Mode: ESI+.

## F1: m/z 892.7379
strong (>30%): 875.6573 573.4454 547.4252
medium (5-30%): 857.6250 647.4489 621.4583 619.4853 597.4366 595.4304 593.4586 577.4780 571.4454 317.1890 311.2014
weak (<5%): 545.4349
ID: Best ion formula, uncertain: C57H98NO6+. Eluted at 1575 s.

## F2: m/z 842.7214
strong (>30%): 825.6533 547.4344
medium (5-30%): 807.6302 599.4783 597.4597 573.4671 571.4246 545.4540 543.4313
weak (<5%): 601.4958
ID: Composition C53H96NO6+; not identified further. Some main peaks are unassigned, so the spectrum may be mixed. Eluted at 1576 s.

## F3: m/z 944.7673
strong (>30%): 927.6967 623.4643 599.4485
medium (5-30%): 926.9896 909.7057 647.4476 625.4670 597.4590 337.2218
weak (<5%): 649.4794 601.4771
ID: Best ion formula, uncertain: C61H102NO6+. Eluted at 1583 s.

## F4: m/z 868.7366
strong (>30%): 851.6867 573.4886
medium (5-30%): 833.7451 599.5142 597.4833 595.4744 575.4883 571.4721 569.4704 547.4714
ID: Composition C55H98NO6+; not identified further. A better scan would help confirm this. Eluted at 1585 s.

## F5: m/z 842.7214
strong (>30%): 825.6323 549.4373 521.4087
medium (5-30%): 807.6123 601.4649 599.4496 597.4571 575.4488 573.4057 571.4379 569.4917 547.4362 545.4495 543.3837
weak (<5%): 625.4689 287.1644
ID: Best ion formula, uncertain: C53H96NO6+. Eluted at 1585 s.

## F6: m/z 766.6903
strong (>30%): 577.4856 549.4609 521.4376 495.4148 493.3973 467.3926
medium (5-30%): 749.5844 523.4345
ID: Best ion formula, uncertain: C47H92NO6+. Some main peaks are unassigned, so the spectrum may be mixed. Eluted at 1590 s.

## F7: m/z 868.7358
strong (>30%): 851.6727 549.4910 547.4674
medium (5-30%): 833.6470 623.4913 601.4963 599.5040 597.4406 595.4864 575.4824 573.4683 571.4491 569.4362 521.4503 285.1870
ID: Best ion formula, uncertain: C55H98NO6+. Eluted at 1595 s.

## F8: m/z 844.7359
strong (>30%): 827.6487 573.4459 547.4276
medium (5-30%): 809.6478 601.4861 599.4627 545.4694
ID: Best ion formula, uncertain: C53H98NO6+. A better scan would help confirm this. Eluted at 1595 s.

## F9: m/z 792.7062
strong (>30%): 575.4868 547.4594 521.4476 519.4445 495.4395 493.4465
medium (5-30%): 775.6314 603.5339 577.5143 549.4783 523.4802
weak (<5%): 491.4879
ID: Composition C49H94NO6+; not identified further. Eluted at 1599 s.

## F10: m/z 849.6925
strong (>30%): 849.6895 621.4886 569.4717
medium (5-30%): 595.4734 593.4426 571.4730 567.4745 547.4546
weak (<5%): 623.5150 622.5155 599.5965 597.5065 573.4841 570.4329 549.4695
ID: Composition C53H94NaO6+; not identified further. This ion alone may not settle the call. Eluted at 1602 s.

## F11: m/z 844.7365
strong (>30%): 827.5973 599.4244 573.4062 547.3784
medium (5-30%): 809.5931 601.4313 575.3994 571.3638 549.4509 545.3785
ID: Best ion formula, uncertain: C53H98NO6+. A better scan would help confirm this. Some main peaks are unassigned, so the spectrum may be mixed. Eluted at 1603 s.

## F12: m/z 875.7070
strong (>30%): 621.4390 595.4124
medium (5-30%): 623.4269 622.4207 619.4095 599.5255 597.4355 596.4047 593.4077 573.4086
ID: Composition C55H96NaO6+; not identified further. A better scan would help confirm this. Some main peaks are unassigned, so the spectrum may be mixed. Eluted at 1604 s.

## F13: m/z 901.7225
strong (>30%): 621.4117 [C37H58NaO6+]
medium (5-30%): 623.4091 622.3917 619.4428 599.4542
ID: Best ion formula, uncertain: C57H98NaO6+. Eluted at 1606 s.

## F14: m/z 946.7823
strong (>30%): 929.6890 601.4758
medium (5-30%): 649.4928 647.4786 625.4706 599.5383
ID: Best ion formula, uncertain: C61H104NO6+. Eluted at 1609 s.

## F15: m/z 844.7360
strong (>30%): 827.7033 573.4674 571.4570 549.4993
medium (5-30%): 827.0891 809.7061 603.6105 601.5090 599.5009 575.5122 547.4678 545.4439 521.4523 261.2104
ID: Best ion formula, uncertain: C53H98NO6+. A better scan would help confirm this. Eluted at 1613 s.

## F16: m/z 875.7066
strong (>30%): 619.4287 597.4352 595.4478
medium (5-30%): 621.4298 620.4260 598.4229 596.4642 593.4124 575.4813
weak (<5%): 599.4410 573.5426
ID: Composition C55H96NaO6+; not identified further. A better scan would help confirm this. Eluted at 1613 s.

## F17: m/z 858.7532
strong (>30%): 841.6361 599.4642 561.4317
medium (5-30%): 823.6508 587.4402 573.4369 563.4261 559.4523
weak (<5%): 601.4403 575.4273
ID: Composition C54H100NO6+; not identified further. A better scan would help confirm this. Some main peaks are unassigned, so the spectrum may be mixed. Eluted at 1615 s.

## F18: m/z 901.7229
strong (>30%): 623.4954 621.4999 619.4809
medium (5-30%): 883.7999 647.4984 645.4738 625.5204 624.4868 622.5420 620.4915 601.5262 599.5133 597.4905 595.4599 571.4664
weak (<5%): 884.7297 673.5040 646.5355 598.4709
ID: Composition C57H98NaO6+; not identified further. A better scan would help confirm this. Eluted at 1616 s.

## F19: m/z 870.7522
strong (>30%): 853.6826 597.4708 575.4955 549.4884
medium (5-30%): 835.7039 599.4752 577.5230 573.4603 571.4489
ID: Best ion formula, uncertain: C55H100NO6+. Eluted at 1617 s.

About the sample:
Mass spectrometer: LTQ Velos ETD
Method: LC-MS/MS lipidomics positive mode
Run type: pooled QC
Dataset: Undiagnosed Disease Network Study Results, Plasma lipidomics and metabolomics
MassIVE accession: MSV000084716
